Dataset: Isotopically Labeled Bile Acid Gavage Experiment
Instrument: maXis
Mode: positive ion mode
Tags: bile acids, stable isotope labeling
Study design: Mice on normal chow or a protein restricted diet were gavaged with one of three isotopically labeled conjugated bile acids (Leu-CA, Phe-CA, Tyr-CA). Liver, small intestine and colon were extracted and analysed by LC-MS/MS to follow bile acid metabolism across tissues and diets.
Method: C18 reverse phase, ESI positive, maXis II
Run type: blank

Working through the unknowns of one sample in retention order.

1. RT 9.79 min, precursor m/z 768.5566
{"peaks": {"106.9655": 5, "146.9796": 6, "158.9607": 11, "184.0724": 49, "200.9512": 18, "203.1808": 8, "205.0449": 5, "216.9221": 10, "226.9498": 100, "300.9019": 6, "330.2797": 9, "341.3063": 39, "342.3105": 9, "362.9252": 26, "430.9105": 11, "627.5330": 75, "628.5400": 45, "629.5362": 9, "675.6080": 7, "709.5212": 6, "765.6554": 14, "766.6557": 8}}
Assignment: Composition C43H79NO8P+; not identified further. (p = 0.95).
Peak formulas, by exact mass: 184.0724: C5H15NO4P+; 330.2797: C22H36NO+; 341.3063: C24H39N+•; 627.5330: C41H71O4+; 628.5400: C37H75NO4P+

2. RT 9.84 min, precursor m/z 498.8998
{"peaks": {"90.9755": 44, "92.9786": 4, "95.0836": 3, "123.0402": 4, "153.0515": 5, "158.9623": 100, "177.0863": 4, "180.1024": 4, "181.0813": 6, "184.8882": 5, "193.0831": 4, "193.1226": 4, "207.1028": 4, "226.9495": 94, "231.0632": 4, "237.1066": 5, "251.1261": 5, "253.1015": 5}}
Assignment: Likely salt cluster ion: C7H3O10F6Na6+. (p = 0.96)

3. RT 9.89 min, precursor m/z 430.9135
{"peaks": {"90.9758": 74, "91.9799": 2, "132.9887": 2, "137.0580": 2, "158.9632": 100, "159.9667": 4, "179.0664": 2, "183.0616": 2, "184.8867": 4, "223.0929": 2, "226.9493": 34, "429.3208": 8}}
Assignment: Likely salt cluster ion: C6H6O12Na7+. (p = 0.84)

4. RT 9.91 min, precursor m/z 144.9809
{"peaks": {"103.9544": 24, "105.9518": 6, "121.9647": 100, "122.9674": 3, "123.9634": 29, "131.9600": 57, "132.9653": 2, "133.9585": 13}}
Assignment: Likely inorganic or metal-containing ion. (p = 0.80)

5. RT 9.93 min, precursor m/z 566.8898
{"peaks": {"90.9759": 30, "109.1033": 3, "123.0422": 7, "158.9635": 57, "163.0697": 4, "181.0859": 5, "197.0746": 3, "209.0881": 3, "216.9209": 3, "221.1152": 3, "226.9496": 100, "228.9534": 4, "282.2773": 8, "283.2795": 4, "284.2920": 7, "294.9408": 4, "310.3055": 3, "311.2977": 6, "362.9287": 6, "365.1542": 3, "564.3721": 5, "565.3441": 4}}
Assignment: Likely inorganic or metal-containing ion. (p = 0.80)

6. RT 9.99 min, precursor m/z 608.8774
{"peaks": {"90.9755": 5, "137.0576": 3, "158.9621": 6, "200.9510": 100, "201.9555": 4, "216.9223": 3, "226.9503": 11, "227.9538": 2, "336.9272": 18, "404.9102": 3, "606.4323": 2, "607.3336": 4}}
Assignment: Likely inorganic or metal-containing ion. (p = 0.80)

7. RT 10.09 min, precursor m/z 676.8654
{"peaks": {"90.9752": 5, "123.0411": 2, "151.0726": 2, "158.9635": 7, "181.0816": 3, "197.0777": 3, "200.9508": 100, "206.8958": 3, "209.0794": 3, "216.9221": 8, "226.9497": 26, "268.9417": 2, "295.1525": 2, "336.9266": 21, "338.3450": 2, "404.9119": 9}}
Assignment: Likely inorganic or metal-containing ion. (p = 0.80)

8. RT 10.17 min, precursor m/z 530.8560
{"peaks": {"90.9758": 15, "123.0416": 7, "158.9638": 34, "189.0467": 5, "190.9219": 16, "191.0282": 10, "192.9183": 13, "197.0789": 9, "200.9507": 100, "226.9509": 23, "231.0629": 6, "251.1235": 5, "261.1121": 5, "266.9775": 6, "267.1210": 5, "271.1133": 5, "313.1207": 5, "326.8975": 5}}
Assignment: Likely inorganic or metal-containing ion. (p = 0.80)

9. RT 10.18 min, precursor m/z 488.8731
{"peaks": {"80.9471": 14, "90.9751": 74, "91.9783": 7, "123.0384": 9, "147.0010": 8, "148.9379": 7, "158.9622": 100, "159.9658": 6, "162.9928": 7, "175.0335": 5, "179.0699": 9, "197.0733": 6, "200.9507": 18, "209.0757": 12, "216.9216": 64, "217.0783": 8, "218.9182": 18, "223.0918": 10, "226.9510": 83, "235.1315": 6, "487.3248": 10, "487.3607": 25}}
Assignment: Likely inorganic or metal-containing ion. (p = 0.80)

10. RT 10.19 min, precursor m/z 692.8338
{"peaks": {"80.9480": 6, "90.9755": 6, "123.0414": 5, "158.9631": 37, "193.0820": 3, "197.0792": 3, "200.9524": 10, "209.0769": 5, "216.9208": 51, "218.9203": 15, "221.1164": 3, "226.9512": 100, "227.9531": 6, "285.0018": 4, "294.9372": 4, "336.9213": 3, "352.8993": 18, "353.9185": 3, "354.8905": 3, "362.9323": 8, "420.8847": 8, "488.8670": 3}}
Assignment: Likely inorganic or metal-containing ion. (p = 0.80)

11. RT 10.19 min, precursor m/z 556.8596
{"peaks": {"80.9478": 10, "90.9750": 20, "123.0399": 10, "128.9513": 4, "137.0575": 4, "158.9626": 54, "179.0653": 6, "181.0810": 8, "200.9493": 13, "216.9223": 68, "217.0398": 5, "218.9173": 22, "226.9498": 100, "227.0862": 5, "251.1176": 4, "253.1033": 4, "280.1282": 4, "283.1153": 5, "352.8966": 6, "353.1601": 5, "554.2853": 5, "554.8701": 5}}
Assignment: Likely inorganic or metal-containing ion. (p = 0.80)

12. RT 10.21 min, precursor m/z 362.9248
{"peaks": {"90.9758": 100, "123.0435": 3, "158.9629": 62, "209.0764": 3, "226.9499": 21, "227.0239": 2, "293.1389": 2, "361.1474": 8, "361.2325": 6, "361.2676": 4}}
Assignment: Likely inorganic or metal-containing ion. (p = 0.80)

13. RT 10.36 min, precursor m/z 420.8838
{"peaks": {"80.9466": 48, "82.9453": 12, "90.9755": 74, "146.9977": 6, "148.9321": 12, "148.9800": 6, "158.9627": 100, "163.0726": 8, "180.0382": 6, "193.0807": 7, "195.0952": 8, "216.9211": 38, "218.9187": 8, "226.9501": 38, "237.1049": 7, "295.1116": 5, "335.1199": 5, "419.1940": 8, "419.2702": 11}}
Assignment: Likely inorganic or metal-containing ion. (p = 0.80)

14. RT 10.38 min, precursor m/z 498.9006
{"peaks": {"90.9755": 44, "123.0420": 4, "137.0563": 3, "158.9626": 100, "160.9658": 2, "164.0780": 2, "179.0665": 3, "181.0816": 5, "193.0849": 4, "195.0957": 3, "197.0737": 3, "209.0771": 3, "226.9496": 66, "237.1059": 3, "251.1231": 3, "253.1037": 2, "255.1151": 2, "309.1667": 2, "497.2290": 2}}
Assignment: Likely salt cluster ion: C7H3O10F6Na6+. (p = 0.96)

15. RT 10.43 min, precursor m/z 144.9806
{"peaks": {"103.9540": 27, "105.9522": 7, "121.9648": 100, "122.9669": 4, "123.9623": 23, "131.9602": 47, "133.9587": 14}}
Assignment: Likely inorganic or metal-containing ion. (p = 0.80)
